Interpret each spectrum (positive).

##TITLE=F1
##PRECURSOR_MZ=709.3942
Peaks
144.0777 <132>
145.0804 <44>
212.1268 <139> "C11H18NO3+"
213.1294 <43>
224.1234 <41> "C7H18N3O5+"
355.1994 <999>
355.2756 <40> "C23H35N2O+"
356.2046 <289>
357.2050 <57>
Assignment: Tentative composition C42H53N4O6+. Confidence 0.80. Eluted at 3.5 min.

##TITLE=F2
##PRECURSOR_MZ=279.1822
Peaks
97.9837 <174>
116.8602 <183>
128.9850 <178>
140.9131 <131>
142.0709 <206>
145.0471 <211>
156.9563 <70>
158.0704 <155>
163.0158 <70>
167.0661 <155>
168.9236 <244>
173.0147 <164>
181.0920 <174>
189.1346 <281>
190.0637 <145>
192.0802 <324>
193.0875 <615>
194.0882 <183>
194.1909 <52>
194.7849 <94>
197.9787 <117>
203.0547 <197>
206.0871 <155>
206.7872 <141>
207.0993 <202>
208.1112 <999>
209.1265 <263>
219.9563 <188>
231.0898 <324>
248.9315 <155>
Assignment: [M+H]+ of C19H22N2; best candidate, uncertain: triprolidine, Cc1ccc(C(=CCN2CCCC2)c2ccccn2)cc1. Much of the strong signal is not assigned to this ion. Eluted at 3.5 min.

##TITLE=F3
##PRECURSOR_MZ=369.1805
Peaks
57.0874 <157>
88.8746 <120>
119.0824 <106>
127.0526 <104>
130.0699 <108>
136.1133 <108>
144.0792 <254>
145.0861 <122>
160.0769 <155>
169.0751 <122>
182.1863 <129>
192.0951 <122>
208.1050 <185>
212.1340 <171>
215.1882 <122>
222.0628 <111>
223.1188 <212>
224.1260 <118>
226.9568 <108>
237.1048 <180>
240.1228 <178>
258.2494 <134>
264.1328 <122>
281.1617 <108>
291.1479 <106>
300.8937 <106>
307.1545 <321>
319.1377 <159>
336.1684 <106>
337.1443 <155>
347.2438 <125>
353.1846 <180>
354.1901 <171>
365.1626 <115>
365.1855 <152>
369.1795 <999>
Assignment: Tentative composition C21H25N2O4+. Eluted at 3.6 min.

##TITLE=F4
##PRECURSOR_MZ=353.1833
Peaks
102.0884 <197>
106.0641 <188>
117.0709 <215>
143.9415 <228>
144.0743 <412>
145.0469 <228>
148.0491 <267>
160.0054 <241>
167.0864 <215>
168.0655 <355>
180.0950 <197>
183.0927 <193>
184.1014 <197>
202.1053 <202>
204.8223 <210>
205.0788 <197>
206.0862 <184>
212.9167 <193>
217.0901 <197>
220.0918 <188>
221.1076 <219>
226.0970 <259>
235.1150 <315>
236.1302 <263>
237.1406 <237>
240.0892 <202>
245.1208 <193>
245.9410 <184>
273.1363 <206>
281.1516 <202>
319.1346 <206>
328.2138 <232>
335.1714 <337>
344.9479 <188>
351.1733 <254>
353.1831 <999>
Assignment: Tentative composition C21H25N2O3+. This scan alone may not settle the call. Eluted at 3.6 min.

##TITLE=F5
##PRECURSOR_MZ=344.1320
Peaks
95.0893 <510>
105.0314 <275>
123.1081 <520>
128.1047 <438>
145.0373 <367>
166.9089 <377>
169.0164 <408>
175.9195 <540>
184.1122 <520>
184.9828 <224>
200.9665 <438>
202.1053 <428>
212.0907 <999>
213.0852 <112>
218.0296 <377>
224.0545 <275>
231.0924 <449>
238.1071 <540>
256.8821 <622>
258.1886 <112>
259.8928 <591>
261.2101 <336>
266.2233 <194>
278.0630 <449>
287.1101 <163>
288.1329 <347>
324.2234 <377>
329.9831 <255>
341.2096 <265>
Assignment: Tentative composition C19H22NO3S+. This ion alone may not settle the call. Much of the strong signal is not assigned to this ion. Eluted at 3.6 min.

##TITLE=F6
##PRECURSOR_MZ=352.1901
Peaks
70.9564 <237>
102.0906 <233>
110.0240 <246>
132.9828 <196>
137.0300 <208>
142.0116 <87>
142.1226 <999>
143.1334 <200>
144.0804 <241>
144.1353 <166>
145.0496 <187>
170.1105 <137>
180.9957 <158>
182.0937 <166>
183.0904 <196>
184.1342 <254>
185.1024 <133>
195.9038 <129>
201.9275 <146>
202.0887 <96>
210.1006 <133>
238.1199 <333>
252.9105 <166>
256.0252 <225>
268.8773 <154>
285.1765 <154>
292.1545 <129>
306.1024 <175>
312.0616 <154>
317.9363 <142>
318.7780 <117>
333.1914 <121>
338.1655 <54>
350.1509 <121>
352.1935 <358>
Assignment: [M]+ of C22H26NO3; best candidate, uncertain: clidinium, C[N+]12CCC(CC1)C(OC(=O)C(O)(c1ccccc1)c1ccccc1)C2. Eluted at 3.7 min.

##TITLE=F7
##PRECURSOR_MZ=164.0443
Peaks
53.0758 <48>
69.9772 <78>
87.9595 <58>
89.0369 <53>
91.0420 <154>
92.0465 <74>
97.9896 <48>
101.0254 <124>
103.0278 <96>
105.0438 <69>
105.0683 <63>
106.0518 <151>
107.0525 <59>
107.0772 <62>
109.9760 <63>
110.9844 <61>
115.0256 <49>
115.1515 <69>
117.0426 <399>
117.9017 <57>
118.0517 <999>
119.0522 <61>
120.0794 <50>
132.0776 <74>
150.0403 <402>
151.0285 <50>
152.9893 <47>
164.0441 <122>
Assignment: Likely formula C7H5N3O2 ([M+H]+, ion C7H6N3O2+). Eluted at 3.9 min.

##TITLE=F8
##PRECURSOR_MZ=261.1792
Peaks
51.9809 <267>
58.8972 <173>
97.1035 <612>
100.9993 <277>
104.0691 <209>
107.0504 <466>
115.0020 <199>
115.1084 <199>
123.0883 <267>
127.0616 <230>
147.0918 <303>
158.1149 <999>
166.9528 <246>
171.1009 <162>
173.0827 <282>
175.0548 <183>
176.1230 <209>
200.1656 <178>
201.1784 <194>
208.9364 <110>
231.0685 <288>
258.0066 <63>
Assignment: The ion is C12H25N2O4+. Much of the strong signal is not assigned to this ion. Eluted at 4.4 min.

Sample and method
MS platform: maXis
Preparation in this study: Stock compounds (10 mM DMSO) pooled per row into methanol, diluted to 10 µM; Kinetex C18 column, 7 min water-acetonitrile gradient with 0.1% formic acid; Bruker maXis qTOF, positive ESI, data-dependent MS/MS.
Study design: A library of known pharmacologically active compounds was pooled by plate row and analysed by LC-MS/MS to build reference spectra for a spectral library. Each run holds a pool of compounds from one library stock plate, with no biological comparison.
This injection: run type: standard; dose: 10 µM; extract: methanol
Study: NIH Pharmacologically Active Library
Repository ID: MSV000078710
